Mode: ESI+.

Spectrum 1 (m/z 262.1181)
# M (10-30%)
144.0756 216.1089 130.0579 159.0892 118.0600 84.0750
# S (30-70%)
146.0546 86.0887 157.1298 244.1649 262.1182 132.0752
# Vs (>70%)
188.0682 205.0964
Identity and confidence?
Tentative composition C13H16N3O3+. A better scan would help confirm this. Some main peaks are unassigned, so the spectrum may be mixed. Retention time: 1.3 min.

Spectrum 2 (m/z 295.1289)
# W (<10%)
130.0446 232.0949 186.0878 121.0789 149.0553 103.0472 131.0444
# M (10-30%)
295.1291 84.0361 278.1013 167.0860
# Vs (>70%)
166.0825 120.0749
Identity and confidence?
Likely formula C14H18N2O5 ([M+H]+, ion C14H19N2O5+). Retention time: 1.3 min.

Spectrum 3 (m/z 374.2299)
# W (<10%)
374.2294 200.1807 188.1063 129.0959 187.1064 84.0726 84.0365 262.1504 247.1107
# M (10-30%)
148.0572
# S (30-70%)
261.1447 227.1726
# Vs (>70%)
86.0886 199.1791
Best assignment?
Likely formula C17H31N3O6 ([M+H]+, ion C17H32N3O6+). Retention time: 1.3 min.

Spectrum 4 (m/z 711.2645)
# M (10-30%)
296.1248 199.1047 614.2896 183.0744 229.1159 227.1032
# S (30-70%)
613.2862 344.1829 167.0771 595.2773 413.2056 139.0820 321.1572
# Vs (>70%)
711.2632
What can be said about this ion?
Losses from the precursor: H3PO4 to 613.2862. No confident formula. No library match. Retention time: 1.4 min.

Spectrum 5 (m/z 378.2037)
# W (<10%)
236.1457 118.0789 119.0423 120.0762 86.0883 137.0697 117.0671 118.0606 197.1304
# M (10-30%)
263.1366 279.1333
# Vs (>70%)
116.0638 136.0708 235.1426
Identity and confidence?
Likely formula C19H27N3O5 ([M+H]+, ion C19H28N3O5+). Retention time: 1.4 min.
Ranked candidates for C19H27N3O5 [M+H]+: Tyr-Val-Pro, CC(C)C(NC(=O)C(N)Cc1ccc(O)cc1)C(=O)N1CCCC1C(=O)O 0.15; Val-Tyr-Pro, CC(C)C(N)C(=O)NC(Cc1ccc(O)cc1)C(=O)N1CCCC1C(=O)O 0.07; other 0.78
Peak formulas, by exact mass: 120.0762 C3H10N3O2+; 136.0708 C3H10N3O3+; 235.1426 C13H19N2O2+; 263.1366 C14H19N2O3+; 279.1333 C14H19N2O4+

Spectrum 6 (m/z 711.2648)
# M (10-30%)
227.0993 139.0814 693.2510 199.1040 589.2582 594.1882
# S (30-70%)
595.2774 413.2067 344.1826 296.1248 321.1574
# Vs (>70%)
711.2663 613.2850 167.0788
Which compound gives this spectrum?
Losses from the precursor: H2O to 693.2510, H3PO4 to 613.2850. No confident formula. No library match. Retention time: 1.4 min.

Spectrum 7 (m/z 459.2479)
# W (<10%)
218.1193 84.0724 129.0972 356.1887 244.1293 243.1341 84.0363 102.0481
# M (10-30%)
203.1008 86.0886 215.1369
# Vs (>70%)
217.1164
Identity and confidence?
Likely formula C20H34N4O8 ([M+H]+, ion C20H35N4O8+). A better scan would help confirm this. Retention time: 1.5 min.
Ranked candidates for C20H34N4O8 [M+H]+: CCC(C)C(NC(=O)C(N)CCC(=O)O)C(=O)N1CCCC1C(=O)NC(C(=O)O)C(C)O (in silico) 0.10; CC(C)CC(NC(=O)C(N)CCC(=O)O)C(=O)N1CCCC1C(=O)NC(C(=O)O)C(C)O (in silico) 0.03; other 0.87
Peak formulas, by exact mass: 203.1008 C8H15N2O4+; 215.1369 C10H19N2O3+; 217.1164 C9H17N2O4+; 244.1293 C10H18N3O4+

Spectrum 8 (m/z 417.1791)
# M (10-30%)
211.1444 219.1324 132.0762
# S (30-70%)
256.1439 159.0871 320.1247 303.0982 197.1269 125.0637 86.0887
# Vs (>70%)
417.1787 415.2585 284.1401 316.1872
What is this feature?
Composition C20H25N4O6+; not identified further. A better scan would help confirm this. Retention time: 1.5 min.
Peak formulas, by exact mass: 132.0762 C4H10N3O2+; 159.0871 C5H11N4O2+; 197.1269 C10H17N2O2+; 211.1444 C11H19N2O2+; 219.1324 C9H19N2O4+; 256.1439 C15H18N3O+; 303.0982 C15H15N2O5+; 316.1872 C17H24N4O2+•; 417.1787 precursor

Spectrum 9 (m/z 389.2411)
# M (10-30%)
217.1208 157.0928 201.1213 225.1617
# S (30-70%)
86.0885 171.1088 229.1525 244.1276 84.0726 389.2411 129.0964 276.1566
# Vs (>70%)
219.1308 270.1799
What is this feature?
Tentative composition C17H33N4O6+. A better scan would help confirm this. Retention time: 1.5 min.

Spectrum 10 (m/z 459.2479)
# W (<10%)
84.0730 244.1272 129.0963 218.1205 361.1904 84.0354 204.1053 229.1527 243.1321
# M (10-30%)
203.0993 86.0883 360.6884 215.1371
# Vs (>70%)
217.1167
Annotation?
Tentative composition C20H35N4O8+. A better scan would help confirm this. Retention time: 1.5 min.
Peak formulas, by exact mass: 215.1371 C10H19N2O3+; 217.1167 C9H17N2O4+; 244.1272 C10H18N3O4+

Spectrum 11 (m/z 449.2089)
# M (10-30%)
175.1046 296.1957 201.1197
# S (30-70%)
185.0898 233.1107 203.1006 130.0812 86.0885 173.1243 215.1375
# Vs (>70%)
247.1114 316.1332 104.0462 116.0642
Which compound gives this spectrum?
Tentatively CSCCC(NC(=O)C(NC(=O)C(N)C(C)O)C(C)O)C(=O)N1CCCC1C(=O)O or a related isomer (C18H32N4O7S, [M+H]+). Retention time: 1.5 min.
Ranked candidates for C18H32N4O7S [M+H]+: CSCCC(NC(=O)C(NC(=O)C(N)C(C)O)C(C)O)C(=O)N1CCCC1C(=O)O 0.54; other 0.46
Peak formulas, by exact mass: 203.1006 C8H15N2O4+; 215.1375 C10H19N2O3+; 247.1114 C10H19N2O3S+; 296.1957 C15H26N3O3+

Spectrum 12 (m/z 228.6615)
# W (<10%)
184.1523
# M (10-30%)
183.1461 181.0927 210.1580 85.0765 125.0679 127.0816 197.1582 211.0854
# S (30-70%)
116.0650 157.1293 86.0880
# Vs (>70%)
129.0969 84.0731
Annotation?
No confident formula. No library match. Retention time: 1.5 min.

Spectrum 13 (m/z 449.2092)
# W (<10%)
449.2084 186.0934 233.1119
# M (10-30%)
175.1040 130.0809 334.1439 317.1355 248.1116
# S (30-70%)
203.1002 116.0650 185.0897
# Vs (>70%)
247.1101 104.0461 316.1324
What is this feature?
Tentatively CSCCC(NC(=O)C(NC(=O)C(N)C(C)O)C(C)O)C(=O)N1CCCC1C(=O)O or a related isomer (C18H32N4O7S, [M+H]+). Likely class: Carboxylic acids and derivatives. Retention time: 1.6 min.
Ranked candidates for C18H32N4O7S [M+H]+: CSCCC(NC(=O)C(NC(=O)C(N)C(C)O)C(C)O)C(=O)N1CCCC1C(=O)O 0.58; other 0.42
Peak formulas, by exact mass: 233.1119 C9H17N2O5+; 247.1101 C10H19N2O3S+; 316.1324 C13H22N3O4S+; 449.2084 precursor

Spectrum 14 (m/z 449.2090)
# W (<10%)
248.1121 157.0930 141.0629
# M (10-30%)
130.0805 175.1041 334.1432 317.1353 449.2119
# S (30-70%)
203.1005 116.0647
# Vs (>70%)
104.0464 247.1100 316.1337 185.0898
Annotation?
Tentatively CSCCC(NC(=O)C(NC(=O)C(N)C(C)O)C(C)O)C(=O)N1CCCC1C(=O)O or a related isomer (C18H32N4O7S, [M+H]+). Retention time: 1.6 min.
Ranked candidates for C18H32N4O7S [M+H]+: CSCCC(NC(=O)C(NC(=O)C(N)C(C)O)C(C)O)C(=O)N1CCCC1C(=O)O 0.58; other 0.42
Peak formulas, by exact mass: 203.1005 C8H15N2O4+; 247.1100 C10H19N2O3S+; 334.1432 C13H24N3O5S+

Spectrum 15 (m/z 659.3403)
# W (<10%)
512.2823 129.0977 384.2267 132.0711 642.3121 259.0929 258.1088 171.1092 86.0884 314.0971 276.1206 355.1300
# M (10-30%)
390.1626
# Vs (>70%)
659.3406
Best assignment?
Losses from the precursor: NH3 to 642.3121. No confident formula. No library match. Retention time: 1.6 min.

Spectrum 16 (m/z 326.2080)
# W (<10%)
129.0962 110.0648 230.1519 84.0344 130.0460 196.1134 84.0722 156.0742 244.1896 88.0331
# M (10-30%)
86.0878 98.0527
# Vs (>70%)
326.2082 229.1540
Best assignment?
Likely formula C16H27N3O4 ([M+H]+, ion C16H28N3O4+). A better scan would help confirm this. Retention time: 1.7 min.
Ranked candidates for C16H27N3O4 [M+H]+: Pro-Pro-Ile, CCC(C)C(NC(=O)C1CCCN1C(=O)C1CCCN1)C(=O)O 0.07; CC(C)C(NC(=O)C1CCN(C(=O)C2CCCN2)CC1)C(=O)O 0.05; Pro-Pro-Leu, CC(C)CC(NC(=O)C1CCCN1C(=O)C1CCCN1)C(=O)O 0.03; other 0.85
Peak formulas, by exact mass: 229.1540 C11H21N2O3+; 230.1519 C15H20NO+; 244.1896 C13H26NO3+; 326.2082 precursor

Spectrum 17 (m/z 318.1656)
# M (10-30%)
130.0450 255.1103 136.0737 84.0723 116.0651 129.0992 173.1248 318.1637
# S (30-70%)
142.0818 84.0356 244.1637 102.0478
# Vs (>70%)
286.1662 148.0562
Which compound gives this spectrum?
Tentative composition C13H24N3O6+. A better scan would help confirm this. Some main peaks are unassigned, so the spectrum may be mixed. Retention time: 1.7 min.

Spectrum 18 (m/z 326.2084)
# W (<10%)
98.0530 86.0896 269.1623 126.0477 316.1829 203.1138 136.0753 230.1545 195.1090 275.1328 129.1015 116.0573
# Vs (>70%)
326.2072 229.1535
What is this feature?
Likely formula C16H27N3O4 ([M+H]+, ion C16H28N3O4+). A better scan would help confirm this. Retention time: 1.7 min.
Ranked candidates for C16H27N3O4 [M+H]+: Pro-Pro-Ile, CCC(C)C(NC(=O)C1CCCN1C(=O)C1CCCN1)C(=O)O 0.07; CC(C)C(NC(=O)C1CCN(C(=O)C2CCCN2)CC1)C(=O)O 0.05; Pro-Pro-Leu, CC(C)CC(NC(=O)C1CCCN1C(=O)C1CCCN1)C(=O)O 0.03; other 0.85
Peak formulas, by exact mass: 129.1015 C6H13N2O+; 136.0753 C8H10NO+; 229.1535 C11H21N2O3+; 269.1623 C14H23NO4+•; 326.2072 precursor

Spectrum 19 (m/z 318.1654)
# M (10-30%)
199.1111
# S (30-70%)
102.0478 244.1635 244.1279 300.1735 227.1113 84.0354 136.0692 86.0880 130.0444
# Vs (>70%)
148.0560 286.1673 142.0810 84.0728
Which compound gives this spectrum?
Tentative composition C13H24N3O6+. A better scan would help confirm this. Some main peaks are unassigned, so the spectrum may be mixed. Retention time: 1.7 min.

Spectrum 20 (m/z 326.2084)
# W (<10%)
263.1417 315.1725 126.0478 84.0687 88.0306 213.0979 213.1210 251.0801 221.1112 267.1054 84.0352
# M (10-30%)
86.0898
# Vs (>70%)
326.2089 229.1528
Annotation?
Likely formula C16H27N3O4 ([M+H]+, ion C16H28N3O4+). A better scan would help confirm this. Retention time: 1.7 min.
Ranked candidates for C16H27N3O4 [M+H]+: Pro-Pro-Ile, CCC(C)C(NC(=O)C1CCCN1C(=O)C1CCCN1)C(=O)O 0.07; CC(C)C(NC(=O)C1CCN(C(=O)C2CCCN2)CC1)C(=O)O 0.05; Pro-Pro-Leu, CC(C)CC(NC(=O)C1CCCN1C(=O)C1CCCN1)C(=O)O 0.03; other 0.85
Peak formulas, by exact mass: 229.1528 C11H21N2O3+; 326.2089 precursor

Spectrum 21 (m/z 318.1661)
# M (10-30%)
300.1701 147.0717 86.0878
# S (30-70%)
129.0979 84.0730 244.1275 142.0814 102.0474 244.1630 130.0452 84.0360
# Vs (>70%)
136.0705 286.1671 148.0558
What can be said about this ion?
Tentative composition C13H24N3O6+. A better scan would help confirm this. Some main peaks are unassigned, so the spectrum may be mixed. Retention time: 1.7 min.

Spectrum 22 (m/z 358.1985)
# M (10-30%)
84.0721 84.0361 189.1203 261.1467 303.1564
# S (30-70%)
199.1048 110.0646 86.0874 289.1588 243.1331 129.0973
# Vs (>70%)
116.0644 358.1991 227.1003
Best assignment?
Tentative composition C16H28N3O6+. A better scan would help confirm this. Retention time: 1.7 min.

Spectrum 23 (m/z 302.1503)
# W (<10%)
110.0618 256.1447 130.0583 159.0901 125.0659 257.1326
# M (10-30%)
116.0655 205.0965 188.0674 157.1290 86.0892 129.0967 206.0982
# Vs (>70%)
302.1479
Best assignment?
Tentative composition C16H20N3O3+. Retention time: 1.7 min.

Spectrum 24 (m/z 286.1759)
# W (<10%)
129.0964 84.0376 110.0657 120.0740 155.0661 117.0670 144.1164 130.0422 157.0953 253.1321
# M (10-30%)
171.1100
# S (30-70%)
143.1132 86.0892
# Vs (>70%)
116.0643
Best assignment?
Tentative composition C13H24N3O4+. Some main peaks are unassigned, so the spectrum may be mixed. Retention time: 1.8 min.

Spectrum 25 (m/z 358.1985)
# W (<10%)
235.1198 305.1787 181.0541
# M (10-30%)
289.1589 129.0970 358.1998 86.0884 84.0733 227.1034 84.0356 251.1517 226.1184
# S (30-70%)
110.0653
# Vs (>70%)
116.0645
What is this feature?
Tentative composition C16H28N3O6+. A better scan would help confirm this. Some main peaks are unassigned, so the spectrum may be mixed. Retention time: 1.8 min.

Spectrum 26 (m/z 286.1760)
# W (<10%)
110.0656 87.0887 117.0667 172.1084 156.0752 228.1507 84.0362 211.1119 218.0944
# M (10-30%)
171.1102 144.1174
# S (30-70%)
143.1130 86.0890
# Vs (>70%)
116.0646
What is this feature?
Tentative composition C13H24N3O4+. Some main peaks are unassigned, so the spectrum may be mixed. Retention time: 1.8 min.

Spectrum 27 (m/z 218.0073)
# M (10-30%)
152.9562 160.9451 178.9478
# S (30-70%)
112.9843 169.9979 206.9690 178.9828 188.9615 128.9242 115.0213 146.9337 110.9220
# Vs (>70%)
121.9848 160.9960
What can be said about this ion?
Likely inorganic or metal-containing ion. Retention time: 1.8 min.

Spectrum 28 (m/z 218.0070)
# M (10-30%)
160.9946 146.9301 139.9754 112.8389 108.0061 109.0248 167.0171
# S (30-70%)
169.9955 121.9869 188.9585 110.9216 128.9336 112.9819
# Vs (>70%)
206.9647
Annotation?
Likely inorganic or metal-containing ion. A better scan would help confirm this. Retention time: 1.9 min.

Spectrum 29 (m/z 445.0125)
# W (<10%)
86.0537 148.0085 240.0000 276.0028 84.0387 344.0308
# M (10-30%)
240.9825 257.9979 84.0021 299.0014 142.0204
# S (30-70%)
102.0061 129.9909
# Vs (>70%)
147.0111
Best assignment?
Formula candidates: C14H13N4O9S2+ 0.08. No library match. Retention time: 1.9 min.

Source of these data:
Organism listed for the study: Homo sapiens
Instrument: maXis
Study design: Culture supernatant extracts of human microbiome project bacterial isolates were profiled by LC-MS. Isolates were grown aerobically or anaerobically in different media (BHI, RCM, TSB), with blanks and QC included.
Material: culture supernatant
Setting: aerobic
Extract: SPE, 100% methanol elution
Medium: tryptic soy broth
Strain: Enterococcus faecalis R712
Method: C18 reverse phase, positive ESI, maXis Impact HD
Project: HMP cultures full set
